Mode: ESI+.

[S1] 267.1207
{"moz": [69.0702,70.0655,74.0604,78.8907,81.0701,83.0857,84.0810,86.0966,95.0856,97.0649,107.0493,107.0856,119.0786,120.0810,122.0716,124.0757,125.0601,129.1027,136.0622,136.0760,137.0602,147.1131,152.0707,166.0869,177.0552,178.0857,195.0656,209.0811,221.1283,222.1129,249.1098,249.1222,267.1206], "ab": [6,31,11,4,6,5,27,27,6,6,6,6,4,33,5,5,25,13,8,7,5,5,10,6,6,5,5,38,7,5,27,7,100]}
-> Mass differences fit H2O to 249.1098. Small ions: 147.1131 C6H15N2O2+, 136.0760 C8H10NO+, 136.0622 C5H6N5+, 129.1027 C6H13N2O+, 125.0601 C7H9O2+, 124.0757 C7H10NO+, 122.0716 C6H8N3+, 120.0810 C8H10N+, 107.0856 C8H11+, 97.0649 C6H9O+, 95.0856 C7H11+, 86.0966 C5H12N+, 84.0810 C5H10N+, 83.0857 C6H11+, 81.0701 C6H9+, 74.0604 C3H8NO+, 70.0655 C4H8N+, 69.0702 C5H9+. Retention time: 130 s.

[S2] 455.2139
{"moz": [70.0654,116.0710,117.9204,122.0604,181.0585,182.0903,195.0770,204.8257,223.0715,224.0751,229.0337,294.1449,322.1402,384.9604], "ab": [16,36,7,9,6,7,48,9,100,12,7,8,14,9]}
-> Candidate ion formulas, none certain: C20H31N4O8+ 0.19. Small ions: 122.0604 C7H8NO+, 116.0710 C5H10NO2+, 70.0654 C4H8N+. Retention time: 105 s.

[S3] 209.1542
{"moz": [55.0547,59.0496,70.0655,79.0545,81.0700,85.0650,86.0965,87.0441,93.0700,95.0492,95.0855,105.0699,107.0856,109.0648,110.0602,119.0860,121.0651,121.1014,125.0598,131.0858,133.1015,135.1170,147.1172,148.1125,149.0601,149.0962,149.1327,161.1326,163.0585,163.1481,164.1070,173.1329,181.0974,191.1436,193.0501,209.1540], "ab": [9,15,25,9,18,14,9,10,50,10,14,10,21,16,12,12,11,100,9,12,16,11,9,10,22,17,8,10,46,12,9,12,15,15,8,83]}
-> Mass differences fit H2O to 191.1436, 2 H2O to 173.1329, CH2O2 to 163.1481. Small ions: 164.1070 C10H14NO+, 163.1481 C12H19+, 161.1326 C12H17+, 149.1327 C11H17+, 149.0962 C10H13O+, 148.1125 C10H14N+, 147.1172 C11H15+, 135.1170 C10H15+, 133.1015 C10H13+, 125.0598 C7H9O2+, 121.1014 C9H13+, 121.0651 C8H9O+, 119.0860 C9H11+, 109.0648 C7H9O+, 107.0856 C8H11+, 105.0699 C8H9+, 95.0855 C7H11+, 95.0492 C6H7O+, 93.0700 C7H9+, 87.0441 C4H7O2+, 86.0965 C5H12N+, 85.0650 C5H9O+, 81.0700 C6H9+, 79.0545 C6H7+, 59.0496 C3H7O+, 55.0547 C4H7+. Retention time: 124 s.

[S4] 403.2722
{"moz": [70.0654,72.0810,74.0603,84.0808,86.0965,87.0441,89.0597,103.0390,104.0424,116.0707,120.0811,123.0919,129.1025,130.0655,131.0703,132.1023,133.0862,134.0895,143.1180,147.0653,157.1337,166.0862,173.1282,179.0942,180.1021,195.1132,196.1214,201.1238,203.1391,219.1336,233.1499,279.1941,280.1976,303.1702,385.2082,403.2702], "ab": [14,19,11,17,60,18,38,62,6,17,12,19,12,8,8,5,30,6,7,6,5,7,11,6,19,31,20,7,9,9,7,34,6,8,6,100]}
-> Small ions: 173.1282 C8H17N2O2+, 157.1337 C8H17N2O+, 147.0653 C6H11O4+, 143.1180 C7H15N2O+, 133.0862 C6H13O3+, 132.1023 C6H14NO2+, 131.0703 C6H11O3+, 130.0655 C9H8N+, 129.1025 C6H13N2O+, 123.0919 C7H11N2+, 120.0811 C8H10N+, 116.0707 C5H10NO2+, 103.0390 C4H7O3+, 89.0597 C4H9O2+, 87.0441 C4H7O2+, 86.0965 C5H12N+, 84.0808 C5H10N+, 74.0603 C3H8NO+, 72.0810 C4H10N+, 70.0654 C4H8N+. Retention time: 144 s.

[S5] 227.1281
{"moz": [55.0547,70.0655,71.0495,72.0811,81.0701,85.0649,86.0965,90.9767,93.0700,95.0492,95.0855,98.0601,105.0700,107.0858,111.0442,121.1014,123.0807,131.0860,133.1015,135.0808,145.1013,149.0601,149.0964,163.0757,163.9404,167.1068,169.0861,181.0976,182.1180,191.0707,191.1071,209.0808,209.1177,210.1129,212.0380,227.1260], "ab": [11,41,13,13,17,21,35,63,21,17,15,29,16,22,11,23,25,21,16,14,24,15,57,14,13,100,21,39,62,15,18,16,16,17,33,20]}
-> Mass differences fit H2O to 209.1177, 2 H2O to 191.1071, C2H4O2 to 167.1068, C6H10O4 to 81.0701. Small ions: 149.0964 C10H13O+, 135.0808 C9H11O+, 133.1015 C10H13+, 123.0807 C8H11O+, 121.1014 C9H13+, 111.0442 C6H7O2+, 107.0858 C8H11+, 105.0700 C8H9+, 95.0855 C7H11+, 95.0492 C6H7O+, 93.0700 C7H9+, 86.0965 C5H12N+, 85.0649 C5H9O+, 81.0701 C6H9+, 72.0811 C4H10N+, 71.0495 C4H7O+, 70.0655 C4H8N+, 55.0547 C4H7+. Retention time: 131 s.

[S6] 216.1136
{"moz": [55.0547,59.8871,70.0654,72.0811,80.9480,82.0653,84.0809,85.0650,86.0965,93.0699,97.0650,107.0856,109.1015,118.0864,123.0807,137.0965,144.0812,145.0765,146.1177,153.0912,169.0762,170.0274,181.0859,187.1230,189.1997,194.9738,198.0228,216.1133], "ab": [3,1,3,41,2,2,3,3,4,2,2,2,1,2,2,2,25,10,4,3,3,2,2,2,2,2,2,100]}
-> C12H14N3O+; most likely C12H13N3O as [M+H]+. No structure assigned. Confidence 0.81. Retention time: 125 s.
Peak formulas, by exact mass: 216.1133: C12H14N3O+ precursor | 169.0762: C11H9N2+ (loss of CH5NO) | 145.0765: C9H9N2+ (loss of C3H5NO) | 144.0812: C10H10N+ (loss of C2H4N2O) | 107.0856: C8H11+ (loss of C4H3N3O) | 97.0650: C6H9O+ (loss of C6H5N3) | 85.0650: C5H9O+ (loss of C7H5N3) | 84.0809: C5H10N+ (loss of C7H4N2O) | 82.0653: C5H8N+ (loss of C7H6N2O) | 72.0811: C4H10N+ (loss of C8H4N2O) | 70.0654: C4H8N+ (loss of C8H6N2O) | 55.0547: C4H7+ (loss of C8H7N3O)

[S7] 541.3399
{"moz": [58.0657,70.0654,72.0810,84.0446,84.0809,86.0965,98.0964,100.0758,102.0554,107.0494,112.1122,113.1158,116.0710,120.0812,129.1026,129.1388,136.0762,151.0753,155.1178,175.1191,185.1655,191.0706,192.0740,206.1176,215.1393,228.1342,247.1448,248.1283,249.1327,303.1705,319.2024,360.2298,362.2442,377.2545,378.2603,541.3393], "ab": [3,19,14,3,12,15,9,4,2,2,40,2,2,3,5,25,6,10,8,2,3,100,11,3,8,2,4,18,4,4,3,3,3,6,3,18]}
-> C30H45N4O5+; most likely C30H44N4O5 as [M+H]+. No structure assigned. Confidence 0.88. Retention time: 144 s.
Peak formulas, by exact mass: 541.3393: C30H45N4O5+ precursor | 377.2545: C20H33N4O3+ (loss of C10H12O2) | 248.1283: C14H18NO3+ | 247.1448: C14H19N2O2+ | 215.1393: C10H19N2O3+ | 191.0706: C11H11O3+ | 155.1178: C8H15N2O+ | 151.0753: C9H11O2+ | 136.0762: C8H10NO+ | 129.1388: C7H17N2+ | 129.1026: C6H13N2O+ | 112.1122: C7H14N+ | 100.0758: C5H10NO+ | 98.0964: C6H12N+ | 86.0965: C5H12N+ | 84.0809: C5H10N+ | 72.0810: C4H10N+ | 70.0654: C4H8N+

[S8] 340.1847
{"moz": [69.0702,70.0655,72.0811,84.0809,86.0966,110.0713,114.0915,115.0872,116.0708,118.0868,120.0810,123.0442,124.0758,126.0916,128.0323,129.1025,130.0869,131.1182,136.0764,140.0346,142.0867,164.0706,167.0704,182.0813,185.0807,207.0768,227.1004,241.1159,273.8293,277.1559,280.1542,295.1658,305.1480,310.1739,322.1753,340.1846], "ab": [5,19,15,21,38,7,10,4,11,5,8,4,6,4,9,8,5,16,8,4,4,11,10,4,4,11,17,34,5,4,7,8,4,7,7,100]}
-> C14H27N3NaO5+; most likely C14H27N3O5 as [M+Na]+. No structure assigned. A better scan would help confirm this. Confidence 0.75. Retention time: 126 s.
Peak formulas, by exact mass: 340.1846: C14H27N3NaO5+ precursor | 322.1753: C14H25N3NaO4+ (loss of H2O) | 310.1739: C13H25N3NaO4+ (loss of CH2O) | 241.1159: C9H18N2NaO4+ (loss of C5H9NO) | 227.1004: C8H16N2NaO4+ (loss of C6H11NO) | 185.0807: C9H13O4+ (loss of C5H14N3NaO) | 182.0813: C9H12NO3+ (loss of C5H15N2NaO2) | 167.0704: C9H11O3+ (loss of C5H16N3NaO2) | 164.0706: C9H10NO2+ (loss of C5H17N2NaO3) | 142.0867: C7H12NO2+ (loss of C7H15N2NaO3) | 140.0346: C6H6NO3+ | 136.0764: C8H10NO+ | 131.1182: C6H15N2O+ | 130.0869: C6H12NO2+ | 129.1025: C6H13N2O+ | 128.0323: C3H7NNaO3+ | 126.0916: C7H12NO+ | 124.0758: C7H10NO+ | 123.0442: C7H7O2+ | 120.0810: C8H10N+ | 118.0868: C5H12NO2+ | 116.0708: C5H10NO2+ | 115.0872: C5H11N2O+ | 114.0915: C6H12NO+ | 110.0713: C5H8N3+ | 86.0966: C5H12N+ | 84.0809: C5H10N+ | 72.0811: C4H10N+ | 70.0655: C4H8N+ | 69.0702: C5H9+

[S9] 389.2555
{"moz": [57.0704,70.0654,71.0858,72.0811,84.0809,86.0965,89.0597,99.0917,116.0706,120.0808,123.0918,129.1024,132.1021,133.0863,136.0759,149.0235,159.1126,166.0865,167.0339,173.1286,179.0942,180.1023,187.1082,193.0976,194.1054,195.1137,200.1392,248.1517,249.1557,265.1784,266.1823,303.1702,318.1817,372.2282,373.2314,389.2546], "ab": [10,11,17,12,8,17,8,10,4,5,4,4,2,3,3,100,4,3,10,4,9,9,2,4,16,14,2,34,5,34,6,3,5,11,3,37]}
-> Candidate ion formulas, none certain: C21H33N4O3+ 0.76. The first would be C21H32N4O3 as [M+H]+. If C21H33N4O3+: main product ions: 372.2282 C21H30N3O3+, 318.1817 C17H24N3O3+, 195.1137 C10H15N2O2+, 180.1023 C10H14NO2+, 159.1126 C7H15N2O2+, 149.0235 C8H5O3+, 120.0808 C8H10N+, 99.0917 C5H11N2+, 86.0965 C5H12N+, 84.0809 C5H10N+, 72.0811 C4H10N+, 71.0858 C5H11+, 70.0654 C4H8N+, 57.0704 C4H9+. Retention time: 140 s.

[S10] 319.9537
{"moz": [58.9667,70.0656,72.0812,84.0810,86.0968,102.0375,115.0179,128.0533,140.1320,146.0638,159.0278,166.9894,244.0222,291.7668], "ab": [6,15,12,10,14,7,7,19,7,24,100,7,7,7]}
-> Small ions: 86.0968 C5H12N+, 84.0810 C5H10N+, 72.0812 C4H10N+, 70.0656 C4H8N+. Retention time: 90 s.

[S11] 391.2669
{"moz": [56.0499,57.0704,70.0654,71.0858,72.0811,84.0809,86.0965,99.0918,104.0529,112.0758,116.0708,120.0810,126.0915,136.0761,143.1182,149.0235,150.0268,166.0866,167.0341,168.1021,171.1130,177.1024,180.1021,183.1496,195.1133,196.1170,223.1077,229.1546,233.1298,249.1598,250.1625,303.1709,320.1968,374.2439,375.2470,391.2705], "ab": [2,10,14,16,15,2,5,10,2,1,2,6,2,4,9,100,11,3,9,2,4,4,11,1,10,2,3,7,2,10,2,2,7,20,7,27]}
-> Small ions: 143.1182 C7H15N2O+, 120.0810 C8H10N+, 99.0918 C5H11N2+, 86.0965 C5H12N+, 72.0811 C4H10N+, 71.0858 C5H11+, 70.0654 C4H8N+, 57.0704 C4H9+. Retention time: 149 s.

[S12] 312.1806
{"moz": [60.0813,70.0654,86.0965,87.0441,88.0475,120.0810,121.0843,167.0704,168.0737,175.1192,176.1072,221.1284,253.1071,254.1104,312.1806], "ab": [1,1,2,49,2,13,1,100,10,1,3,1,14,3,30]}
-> C16H26NO5+; most likely C16H26NO5 as [M]+. No structure assigned. Confidence 0.74. Retention time: 134 s.
Peak formulas, by exact mass: 312.1806: C16H26NO5+ precursor | 253.1071: C13H17O5+ (loss of C3H9N) | 167.0704: C9H11O3+ (loss of C7H15NO2) | 120.0810: C8H10N+ (loss of C8H16O5) | 87.0441: C4H7O2+

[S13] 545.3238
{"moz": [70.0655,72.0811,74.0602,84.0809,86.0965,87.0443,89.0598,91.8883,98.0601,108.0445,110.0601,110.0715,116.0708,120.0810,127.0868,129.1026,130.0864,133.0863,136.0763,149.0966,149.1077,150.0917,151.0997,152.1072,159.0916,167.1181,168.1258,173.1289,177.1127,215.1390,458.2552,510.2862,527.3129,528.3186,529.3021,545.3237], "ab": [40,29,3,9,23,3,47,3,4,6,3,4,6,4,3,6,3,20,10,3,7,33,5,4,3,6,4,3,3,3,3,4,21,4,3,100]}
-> Candidate ion formulas, none certain: C30H45N2O7+ 0.25. Mass differences fit H2O to 527.3129. Small ions: 173.1289 C8H17N2O2+, 167.1181 C9H15N2O+, 159.0916 C10H11N2+, 152.1072 C9H14NO+, 150.0917 C9H12NO+, 149.1077 C9H13N2+, 149.0966 C10H13O+, 136.0763 C8H10NO+, 133.0863 C6H13O3+, 130.0864 C6H12NO2+, 129.1026 C6H13N2O+, 127.0868 C6H11N2O+, 120.0810 C8H10N+, 116.0708 C5H10NO2+, 110.0715 C5H8N3+, 110.0601 C6H8NO+, 108.0445 C6H6NO+, 98.0601 C5H8NO+, 89.0598 C4H9O2+, 87.0443 C4H7O2+, 86.0965 C5H12N+, 84.0809 C5H10N+, 74.0602 C3H8NO+, 72.0811 C4H10N+, 70.0655 C4H8N+. Retention time: 162 s.

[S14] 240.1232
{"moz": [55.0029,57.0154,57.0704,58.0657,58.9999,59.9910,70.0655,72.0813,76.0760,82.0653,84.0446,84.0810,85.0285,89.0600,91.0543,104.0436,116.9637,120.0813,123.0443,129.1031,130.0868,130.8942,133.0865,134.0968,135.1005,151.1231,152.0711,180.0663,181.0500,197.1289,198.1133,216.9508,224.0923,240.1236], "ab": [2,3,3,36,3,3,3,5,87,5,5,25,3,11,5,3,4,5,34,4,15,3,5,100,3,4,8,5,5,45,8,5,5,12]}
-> C12H18NO4+; most likely C12H17NO4 as [M+H]+. No structure assigned. Confidence 0.70. Retention time: 99 s.
Peak formulas, by exact mass: 240.1236: C12H18NO4+ precursor | 224.0923: C11H14NO4+ (loss of CH4) | 198.1133: C10H16NO3+ (loss of C2H2O) | 181.0500: C9H9O4+ (loss of C3H9N) | 180.0663: C9H10NO3+ (loss of C3H8O) | 152.0711: C8H10NO2+ (loss of C4H8O2) | 134.0968: C9H12N+ (loss of C3H6O4) | 133.0865: C6H13O3+ (loss of C6H5NO) | 130.0868: C6H12NO2+ (loss of C6H6O2) | 123.0443: C7H7O2+ (loss of C5H11NO2) | 120.0813: C8H10N+ (loss of C4H8O4) | 91.0543: C7H7+ (loss of C5H11NO4) | 89.0600: C4H9O2+ (loss of C8H9NO2) | 84.0810: C5H10N+ (loss of C7H8O4) | 84.0446: C4H6NO+ (loss of C8H12O3) | 82.0653: C5H8N+ (loss of C7H10O4) | 76.0760: C3H10NO+ (loss of C9H8O3) | 72.0813: C4H10N+ (loss of C8H8O4) | 58.0657: C3H8N+ (loss of C9H10O4)

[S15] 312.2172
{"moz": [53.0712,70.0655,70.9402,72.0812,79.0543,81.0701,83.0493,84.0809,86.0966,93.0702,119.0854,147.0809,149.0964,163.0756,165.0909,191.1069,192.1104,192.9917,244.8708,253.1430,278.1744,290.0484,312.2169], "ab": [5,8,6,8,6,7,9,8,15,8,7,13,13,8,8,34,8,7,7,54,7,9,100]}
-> Best ion formula, uncertain: C17H30NO4+. Confidence 0.75. Retention time: 109 s.
Peak formulas, by exact mass: 312.2169: C17H30NO4+ precursor | 253.1430: C14H21O4+ (loss of C3H9N) | 165.0909: C10H13O2+ (loss of C7H17NO2) | 163.0756: C10H11O2+ (loss of C7H19NO2) | 149.0964: C10H13O+ (loss of C7H17NO3) | 147.0809: C10H11O+ (loss of C7H19NO3) | 119.0854: C9H11+ (loss of C8H19NO4) | 93.0702: C7H9+ | 86.0966: C5H12N+ | 84.0809: C5H10N+ | 83.0493: C5H7O+ | 81.0701: C6H9+ | 79.0543: C6H7+ | 72.0812: C4H10N+ | 70.0655: C4H8N+
